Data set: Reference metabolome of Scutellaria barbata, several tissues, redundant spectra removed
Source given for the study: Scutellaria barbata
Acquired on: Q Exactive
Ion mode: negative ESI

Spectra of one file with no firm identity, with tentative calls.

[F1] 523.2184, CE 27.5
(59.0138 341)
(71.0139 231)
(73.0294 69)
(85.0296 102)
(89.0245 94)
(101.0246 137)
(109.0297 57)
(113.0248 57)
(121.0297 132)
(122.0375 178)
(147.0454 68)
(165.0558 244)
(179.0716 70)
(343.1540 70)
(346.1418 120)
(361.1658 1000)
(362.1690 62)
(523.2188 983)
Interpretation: [M-H]- of C26H36O11; a weak lead is Secoisolariciresinol monoglucoside, COc1cc(CC(CO)C(COC2OC(CO)C(O)C(O)C2O)Cc2ccc(O)c(OC)c2)ccc1O or something close to it. Class: Lignan glycosides. Estimated probability 0.57.
Peaks: 59.0138 C2H3O2-; 71.0139 C3H3O2-; 73.0294 C3H5O2-; 85.0296 C4H5O2-; 89.0245 C3H5O3-; 101.0246 C4H5O3-; 109.0297 C6H5O2-; 113.0248 C5H5O3-; 121.0297 C7H5O2-; 122.0375 C7H6O2-•; 147.0454 C9H7O2-; 165.0558 C9H9O3-; 179.0716 C10H11O3-; 346.1418 C19H22O6-•; 361.1658 C20H25O6-; 523.2188 precursor
Chance of each structure for C26H36O11 [M-H]-: Secoisolariciresinol monoglucoside, COc1cc(CC(CO)C(COC2OC(CO)C(O)C(O)C2O)Cc2ccc(O)c(OC)c2)ccc1O, p=57%; something else, p=43%

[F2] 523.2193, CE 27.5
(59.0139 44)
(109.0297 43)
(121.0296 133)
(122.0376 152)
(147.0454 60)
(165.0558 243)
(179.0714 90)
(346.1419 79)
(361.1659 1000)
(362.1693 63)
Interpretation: [M-H]- of C26H36O11; a weak lead is Secoisolariciresinol monoglucoside, COc1cc(CC(CO)C(COC2OC(CO)C(O)C(O)C2O)Cc2ccc(O)c(OC)c2)ccc1O or something close to it. Class: Lignan glycosides. Estimated probability 0.56.
Peaks: 59.0139 C2H3O2-; 109.0297 C6H5O2-; 121.0296 C7H5O2-; 122.0376 C7H6O2-•; 147.0454 C9H7O2-; 165.0558 C9H9O3-; 179.0714 C10H11O3-; 361.1659 C20H25O6-
Chance of each structure for C26H36O11 [M-H]-: Secoisolariciresinol monoglucoside, COc1cc(CC(CO)C(COC2OC(CO)C(O)C(O)C2O)Cc2ccc(O)c(OC)c2)ccc1O, p=56%; something else, p=44%

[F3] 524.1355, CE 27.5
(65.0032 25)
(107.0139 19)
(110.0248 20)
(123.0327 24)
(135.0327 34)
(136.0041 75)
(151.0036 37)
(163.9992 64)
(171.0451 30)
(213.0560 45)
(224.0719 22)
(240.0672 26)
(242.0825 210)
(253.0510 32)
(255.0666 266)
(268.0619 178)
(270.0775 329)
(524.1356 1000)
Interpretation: Tentative formulas, best first: C30H22NO8- 0.86. Top candidate: [M-H]- of C30H23NO8. Assuming C30H22NO8-: peaks explained: 270.0775 C15H12NO4-, 268.0619 C15H10NO4-, 255.0666 C15H11O4-, 253.0510 C15H9O4-, 242.0825 C14H12NO3-, 240.0672 C14H10NO3-, 224.0719 C14H10NO2-, 213.0560 C13H9O3-, 171.0451 C11H7O2-, 110.0248 C5H4NO2-, 65.0032 C4HO-. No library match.

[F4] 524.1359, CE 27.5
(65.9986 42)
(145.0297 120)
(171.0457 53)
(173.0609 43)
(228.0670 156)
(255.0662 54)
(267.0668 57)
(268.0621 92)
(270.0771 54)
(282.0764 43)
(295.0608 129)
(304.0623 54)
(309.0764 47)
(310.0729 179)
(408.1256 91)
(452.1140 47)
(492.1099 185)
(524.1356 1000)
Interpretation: Neutral losses: CH4O to 492.1099. Tentative formulas, best first: C30H22NO8- 0.68. Assuming C30H22NO8-: main product ions: 492.1099 C29H18NO7-, 452.1140 C27H18NO6-, 408.1256 C26H18NO4-, 310.0729 C17H12NO5-, 309.0764 C18H13O5-, 304.0623 C18H10NO4-, 295.0608 C17H11O5-, 270.0771 C15H12NO4-, 268.0621 C15H10NO4-, 267.0668 C16H11O4-, 255.0662 C15H11O4-, 228.0670 C13H10NO3-, 173.0609 C11H9O2-, 171.0457 C11H7O2-, 145.0297 C9H5O2-, 65.9986 C3NO-. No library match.

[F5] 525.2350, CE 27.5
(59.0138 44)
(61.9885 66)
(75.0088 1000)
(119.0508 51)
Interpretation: Small ions: 75.0088 C2H3O3-. Tentative formulas, best first: C27H33N4O7- 0.09. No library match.

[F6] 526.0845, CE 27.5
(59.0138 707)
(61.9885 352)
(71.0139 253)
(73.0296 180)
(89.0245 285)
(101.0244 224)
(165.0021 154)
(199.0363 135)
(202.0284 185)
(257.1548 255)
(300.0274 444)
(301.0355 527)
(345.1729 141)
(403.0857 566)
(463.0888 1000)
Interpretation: Small ions: 101.0244 C4H5O3-, 89.0245 C3H5O3-, 73.0296 C3H5O2-, 71.0139 C3H3O2-, 59.0138 C2H3O2-. Tentative formulas, best first: C25H21ClN3O6S- 0.13. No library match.

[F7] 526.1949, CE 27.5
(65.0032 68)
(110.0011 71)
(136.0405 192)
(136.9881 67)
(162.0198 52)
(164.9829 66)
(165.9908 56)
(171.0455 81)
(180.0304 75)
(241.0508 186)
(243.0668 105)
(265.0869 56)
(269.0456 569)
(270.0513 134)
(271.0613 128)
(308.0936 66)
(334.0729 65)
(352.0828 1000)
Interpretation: Formula: undetermined. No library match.

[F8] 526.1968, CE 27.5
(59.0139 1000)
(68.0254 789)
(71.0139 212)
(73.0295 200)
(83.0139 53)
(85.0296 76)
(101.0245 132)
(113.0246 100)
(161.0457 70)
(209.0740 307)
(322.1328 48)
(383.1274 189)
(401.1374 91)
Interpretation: Small ions: 161.0457 C6H9O5-, 113.0246 C5H5O3-, 101.0245 C4H5O3-, 85.0296 C4H5O2-, 83.0139 C4H3O2-, 73.0295 C3H5O2-, 71.0139 C3H3O2-, 68.0254 C2H2N3-, 59.0139 C2H3O2-. Formula: undetermined. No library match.
